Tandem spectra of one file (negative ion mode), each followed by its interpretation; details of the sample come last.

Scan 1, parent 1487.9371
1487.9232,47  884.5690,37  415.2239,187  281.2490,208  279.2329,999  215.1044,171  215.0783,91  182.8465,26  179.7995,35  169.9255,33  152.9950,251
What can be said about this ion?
Tentative composition C77H140F3O19P2-. This ion alone may not settle the call. RT = 818 s

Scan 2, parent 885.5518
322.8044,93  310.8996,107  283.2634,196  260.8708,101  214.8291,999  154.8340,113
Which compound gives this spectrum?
Tentative composition C47H82O13P-. Much of the strong signal is not assigned to this ion. RT = 776 s

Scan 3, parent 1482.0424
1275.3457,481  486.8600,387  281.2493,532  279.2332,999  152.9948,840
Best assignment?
Tentatively the lipid CL 74:5 (C83H152O17P2, [M-H]-). RT = 866 s

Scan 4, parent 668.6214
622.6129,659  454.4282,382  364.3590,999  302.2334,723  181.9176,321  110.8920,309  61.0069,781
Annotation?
Tentative composition C41H82NO5-. RT = 756 s

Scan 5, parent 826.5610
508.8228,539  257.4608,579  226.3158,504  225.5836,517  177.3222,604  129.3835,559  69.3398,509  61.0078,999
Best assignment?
Tentative composition C45H81NO10P-. A better scan would help confirm this. Much of the strong signal is not assigned to this ion. RT = 919 s

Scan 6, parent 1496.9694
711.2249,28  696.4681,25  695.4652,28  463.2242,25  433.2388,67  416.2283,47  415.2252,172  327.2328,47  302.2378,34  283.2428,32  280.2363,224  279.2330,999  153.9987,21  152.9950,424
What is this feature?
Probably CL 76:12, C85H142O17P2, as [M-H]-. What was isolated is the M+1 isotope of that ion. RT = 782 s

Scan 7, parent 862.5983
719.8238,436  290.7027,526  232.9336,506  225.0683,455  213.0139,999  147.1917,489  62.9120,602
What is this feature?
Tentative composition C49H85NO9P-. The spectrum may be mixed. RT = 966 s

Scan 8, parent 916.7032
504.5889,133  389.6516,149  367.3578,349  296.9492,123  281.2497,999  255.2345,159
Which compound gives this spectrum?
Tentative composition C51H99NO10P-. Likely class: Glycerophospholipids. A better scan would help confirm this. RT = 764 s

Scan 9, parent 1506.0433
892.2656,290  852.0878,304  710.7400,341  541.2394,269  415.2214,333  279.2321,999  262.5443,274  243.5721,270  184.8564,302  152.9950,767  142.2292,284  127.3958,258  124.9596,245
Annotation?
Tentative composition C85H151O17P2-. Much of the strong signal is not assigned to this ion. RT = 858 s

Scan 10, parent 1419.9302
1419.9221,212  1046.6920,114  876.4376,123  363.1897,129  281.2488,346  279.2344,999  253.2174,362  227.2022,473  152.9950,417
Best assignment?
Tentative composition C77H138NaO17P2-. Likely class: Glycerophospholipids. This ion alone may not settle the call. RT = 810 s

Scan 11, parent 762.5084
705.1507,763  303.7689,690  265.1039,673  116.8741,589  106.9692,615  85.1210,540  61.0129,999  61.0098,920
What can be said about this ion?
Tentative composition C43H73NO8P-. Much of the strong signal is not assigned to this ion. RT = 874 s

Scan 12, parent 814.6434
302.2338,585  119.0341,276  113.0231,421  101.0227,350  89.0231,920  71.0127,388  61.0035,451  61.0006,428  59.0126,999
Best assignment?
Tentative composition C46H88NO10-. This ion alone may not settle the call. RT = 703 s

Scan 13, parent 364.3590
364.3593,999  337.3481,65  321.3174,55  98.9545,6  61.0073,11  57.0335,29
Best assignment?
Precursor loses HCN to 337.3481. Ion C24H46NO-, likely [M-H]- of C24H47NO; structure open. RT = 745 s

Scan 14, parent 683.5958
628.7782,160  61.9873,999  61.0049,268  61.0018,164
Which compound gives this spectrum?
Reads as inorganic or metal-containing ion. RT = 751 s

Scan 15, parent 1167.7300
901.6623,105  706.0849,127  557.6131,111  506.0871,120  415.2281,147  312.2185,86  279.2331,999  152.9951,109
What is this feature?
Tentative composition C58H108N2O19P-. RT = 808 s.
Possible structures for C58H109N2O19P [M-H]- (probability): CCCCCCCCCCCC=CC(O)C(COP(=O)(O)OC1C(O)C(O)C(O)C(OC2(C(=O)O)CC(O)C(NC(C)=O)C(C(O)C(O)COC)O2)C1O)NC(=O)CCCCCCCCCCCCCCCCCCCCCCC 0.39 | something else 0.61

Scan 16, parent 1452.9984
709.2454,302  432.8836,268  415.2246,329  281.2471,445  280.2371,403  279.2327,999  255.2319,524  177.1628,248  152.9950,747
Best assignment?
Tentative composition C81H145O17P2-. What was isolated is the M+1 isotope of that ion. RT = 877 s

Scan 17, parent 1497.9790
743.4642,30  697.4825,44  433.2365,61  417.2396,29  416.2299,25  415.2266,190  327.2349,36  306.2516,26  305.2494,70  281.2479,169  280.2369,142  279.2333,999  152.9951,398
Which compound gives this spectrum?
Tentative composition C85H141O17P2-. What was isolated is the M+2 isotope of that ion. RT = 803 s

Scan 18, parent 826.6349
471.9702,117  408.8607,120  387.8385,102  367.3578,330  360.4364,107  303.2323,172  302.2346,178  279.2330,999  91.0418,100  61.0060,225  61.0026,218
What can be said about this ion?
Ion C47H89NO8P-, likely [M-H]- of C47H90NO8P; structure open. RT = 752 s

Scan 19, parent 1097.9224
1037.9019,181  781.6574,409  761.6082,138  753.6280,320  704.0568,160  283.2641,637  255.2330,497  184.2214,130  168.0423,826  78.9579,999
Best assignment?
Precursor loses C2H4O2 to 1037.9019. Fragments with one fitting formula: 168.0423 C6H6N3O3-. RT = 874 s

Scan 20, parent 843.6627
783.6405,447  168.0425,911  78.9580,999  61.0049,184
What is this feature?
Composition C47H92N2O8P-; not identified further. Likely class: Sphingolipids. RT = 697 s

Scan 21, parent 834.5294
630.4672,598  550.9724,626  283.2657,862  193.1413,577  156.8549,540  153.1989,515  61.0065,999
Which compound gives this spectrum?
Tentative composition C46H77NO10P-. Much of the strong signal is not assigned to this ion. RT = 841 s

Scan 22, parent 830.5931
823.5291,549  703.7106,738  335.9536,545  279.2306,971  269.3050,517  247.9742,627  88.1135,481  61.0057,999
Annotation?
Tentative composition C45H85NO10P-. Much of the strong signal is not assigned to this ion. RT = 859 s

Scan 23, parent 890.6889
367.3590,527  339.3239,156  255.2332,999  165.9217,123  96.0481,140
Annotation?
Ion C49H97NO10P-, likely [M+HCOO]- of C48H96NO8P; structure open. Likely class: Glycerophospholipids. A better scan would help confirm this. RT = 766 s

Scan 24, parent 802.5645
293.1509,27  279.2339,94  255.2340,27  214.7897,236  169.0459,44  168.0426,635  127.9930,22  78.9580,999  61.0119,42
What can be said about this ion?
Tentative composition C43H81NO10P-. The spectrum may be mixed. RT = 754 s

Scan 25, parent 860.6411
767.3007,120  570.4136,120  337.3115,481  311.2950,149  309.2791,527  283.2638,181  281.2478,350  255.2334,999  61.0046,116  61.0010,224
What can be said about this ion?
Tentative composition C47H91NO10P-. This ion alone may not settle the call. RT = 700 s

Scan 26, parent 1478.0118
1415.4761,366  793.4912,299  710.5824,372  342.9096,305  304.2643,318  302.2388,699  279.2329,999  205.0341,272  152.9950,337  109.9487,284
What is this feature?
Tentatively the lipid CL 74:7 (C83H148O17P2, [M-H]-). RT = 915 s

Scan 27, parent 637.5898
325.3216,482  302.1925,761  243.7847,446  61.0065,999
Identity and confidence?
Tentative composition C39H77N2O4-. Much of the strong signal is not assigned to this ion. RT = 724 s

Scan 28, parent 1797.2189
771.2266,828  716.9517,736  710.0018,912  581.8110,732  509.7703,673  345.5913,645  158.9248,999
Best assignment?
Tentative composition C94H177N2O25P2-. What was isolated is the M+1 isotope of that ion. RT = 896 s

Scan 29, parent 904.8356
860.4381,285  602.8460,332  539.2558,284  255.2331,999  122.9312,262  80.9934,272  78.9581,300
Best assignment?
Tentative composition C57H110NO6-. Much of the strong signal is not assigned to this ion. RT = 877 s

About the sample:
Organism or sample type: Mus musculus
Mass spectrometer: Thermo Q Exactive HF-X Orbitrap
Sample: material: liver; extract: water/methanol/MTBE liquid-liquid partition; method: reversed phase C18 lipidomics, positive/negative switching; genotype: wild type; strain: C57BL/6J; chromatography: Reversed phase; Acquity BEH C18 (100 x 2.1mm, 1.7um)
Dataset: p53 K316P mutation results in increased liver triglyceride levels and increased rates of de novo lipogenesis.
